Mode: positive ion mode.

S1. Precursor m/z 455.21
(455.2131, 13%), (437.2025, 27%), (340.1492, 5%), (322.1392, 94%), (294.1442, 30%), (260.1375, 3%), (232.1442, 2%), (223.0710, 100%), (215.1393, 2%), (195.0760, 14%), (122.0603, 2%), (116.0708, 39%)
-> Small ions: 116.0708 C5H10NO2+. No formula scored well. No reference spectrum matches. RT 148 s.

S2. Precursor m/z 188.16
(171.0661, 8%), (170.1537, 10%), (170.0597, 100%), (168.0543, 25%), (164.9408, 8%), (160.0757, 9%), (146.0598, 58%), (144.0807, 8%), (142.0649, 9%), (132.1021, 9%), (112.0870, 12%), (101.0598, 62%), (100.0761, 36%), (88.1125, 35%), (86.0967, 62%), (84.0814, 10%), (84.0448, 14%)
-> No formula scored well. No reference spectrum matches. RT 148 s.

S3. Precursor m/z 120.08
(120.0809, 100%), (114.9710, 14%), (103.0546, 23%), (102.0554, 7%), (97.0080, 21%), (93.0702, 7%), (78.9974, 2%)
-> Small ions: 103.0546 C8H7+, 93.0702 C7H9+. No formula scored well. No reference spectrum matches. RT 148 s.

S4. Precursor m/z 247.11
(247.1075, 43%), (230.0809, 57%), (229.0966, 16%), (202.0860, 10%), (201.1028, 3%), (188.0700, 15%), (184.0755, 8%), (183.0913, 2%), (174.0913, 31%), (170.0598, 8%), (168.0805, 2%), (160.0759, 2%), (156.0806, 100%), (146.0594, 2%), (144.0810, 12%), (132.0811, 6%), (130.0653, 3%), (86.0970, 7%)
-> Small ions: 86.0970 C5H12N+. No formula scored well. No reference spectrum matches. RT 149 s.

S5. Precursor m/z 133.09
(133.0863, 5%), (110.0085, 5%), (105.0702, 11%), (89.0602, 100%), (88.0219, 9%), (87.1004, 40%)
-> Small ions: 105.0702 C8H9+. No formula scored well. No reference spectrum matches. RT 149 s.

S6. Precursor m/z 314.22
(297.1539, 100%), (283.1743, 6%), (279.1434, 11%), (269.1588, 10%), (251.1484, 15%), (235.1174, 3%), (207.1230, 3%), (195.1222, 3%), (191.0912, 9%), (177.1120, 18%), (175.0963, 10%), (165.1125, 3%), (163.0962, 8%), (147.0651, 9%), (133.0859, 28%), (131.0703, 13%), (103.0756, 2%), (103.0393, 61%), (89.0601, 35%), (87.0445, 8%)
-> Small ions: 103.0393 C4H7O3+, 89.0601 C4H9O2+, 87.0445 C4H7O2+. No formula scored well. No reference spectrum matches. RT 149 s.

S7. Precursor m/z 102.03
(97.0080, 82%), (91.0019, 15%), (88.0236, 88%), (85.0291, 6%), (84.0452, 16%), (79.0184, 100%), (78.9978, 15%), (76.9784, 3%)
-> Small ions: 85.0291 C4H5O2+. No formula scored well. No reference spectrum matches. RT 150 s.

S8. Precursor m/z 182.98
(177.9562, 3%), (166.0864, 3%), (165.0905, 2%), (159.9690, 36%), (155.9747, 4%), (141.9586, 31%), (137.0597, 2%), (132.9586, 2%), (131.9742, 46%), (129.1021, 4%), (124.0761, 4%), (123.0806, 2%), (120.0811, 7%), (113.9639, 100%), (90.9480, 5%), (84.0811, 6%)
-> Reads as inorganic or metal-containing ion. (p = 0.80). RT 150 s.

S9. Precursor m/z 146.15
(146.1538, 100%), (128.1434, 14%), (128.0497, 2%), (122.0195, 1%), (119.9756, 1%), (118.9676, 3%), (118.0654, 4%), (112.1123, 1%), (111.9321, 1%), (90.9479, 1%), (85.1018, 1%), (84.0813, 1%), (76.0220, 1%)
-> No formula scored well. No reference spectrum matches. RT 151 s.

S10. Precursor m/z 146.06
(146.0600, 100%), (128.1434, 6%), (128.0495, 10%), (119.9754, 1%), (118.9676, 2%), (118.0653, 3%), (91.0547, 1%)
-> Small ions: 128.0495 C9H6N+, 118.0653 C8H8N+, 91.0547 C7H7+. No formula scored well. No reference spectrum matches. RT 153 s.

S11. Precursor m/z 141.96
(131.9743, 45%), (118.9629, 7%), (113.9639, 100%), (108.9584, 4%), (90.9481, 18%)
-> Reads as inorganic or metal-containing ion. (p = 0.80). RT 153 s.

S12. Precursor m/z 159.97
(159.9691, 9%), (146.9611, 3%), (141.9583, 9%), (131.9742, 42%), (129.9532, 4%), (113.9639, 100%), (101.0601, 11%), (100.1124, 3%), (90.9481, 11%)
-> Reads as inorganic or metal-containing ion. (p = 0.80). RT 153 s.

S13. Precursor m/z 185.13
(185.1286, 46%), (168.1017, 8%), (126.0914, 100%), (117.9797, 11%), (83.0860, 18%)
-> Small ions: 126.0914 C7H12NO+, 83.0860 C6H11+. No formula scored well. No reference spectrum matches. RT 153 s.

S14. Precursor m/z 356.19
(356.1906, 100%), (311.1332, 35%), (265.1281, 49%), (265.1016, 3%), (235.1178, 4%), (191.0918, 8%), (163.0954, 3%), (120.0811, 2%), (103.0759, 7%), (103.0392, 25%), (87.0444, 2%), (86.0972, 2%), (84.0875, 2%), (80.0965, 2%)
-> Small ions: 103.0759 C5H11O2+, 103.0392 C4H7O3+. No formula scored well. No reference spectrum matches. RT 154 s.

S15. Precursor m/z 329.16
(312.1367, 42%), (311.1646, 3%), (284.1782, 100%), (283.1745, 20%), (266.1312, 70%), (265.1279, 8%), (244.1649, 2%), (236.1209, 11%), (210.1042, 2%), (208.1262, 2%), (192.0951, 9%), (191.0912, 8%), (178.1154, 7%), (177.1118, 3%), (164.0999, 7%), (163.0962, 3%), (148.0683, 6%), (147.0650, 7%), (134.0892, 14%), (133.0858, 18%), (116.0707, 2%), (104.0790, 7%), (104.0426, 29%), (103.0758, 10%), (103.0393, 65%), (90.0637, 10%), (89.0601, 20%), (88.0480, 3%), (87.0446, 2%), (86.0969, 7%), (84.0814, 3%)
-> Small ions: 133.0858 C6H13O3+, 103.0758 C5H11O2+, 103.0393 C4H7O3+, 89.0601 C4H9O2+, 86.0969 C5H12N+. No formula scored well. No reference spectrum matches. RT 156 s.

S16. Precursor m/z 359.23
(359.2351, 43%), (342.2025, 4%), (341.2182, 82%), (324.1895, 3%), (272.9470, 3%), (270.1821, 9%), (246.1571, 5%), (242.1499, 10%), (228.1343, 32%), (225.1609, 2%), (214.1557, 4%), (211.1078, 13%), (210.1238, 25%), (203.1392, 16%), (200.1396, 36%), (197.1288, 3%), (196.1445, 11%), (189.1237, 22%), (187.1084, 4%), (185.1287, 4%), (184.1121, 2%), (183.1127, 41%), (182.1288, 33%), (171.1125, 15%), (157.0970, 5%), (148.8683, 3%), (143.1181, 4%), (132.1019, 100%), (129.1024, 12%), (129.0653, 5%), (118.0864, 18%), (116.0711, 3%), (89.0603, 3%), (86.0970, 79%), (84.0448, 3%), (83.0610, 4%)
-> Small ions: 132.1019 C6H14NO2+, 129.1024 C6H13N2O+, 118.0864 C5H12NO2+, 86.0970 C5H12N+. No formula scored well. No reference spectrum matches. RT 156 s.

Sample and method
Source: Homo sapiens
Mass spectrometer: Q Exactive
Method: Q Exactive
Material: feces
Dataset: AMG SeedGrant
Accession: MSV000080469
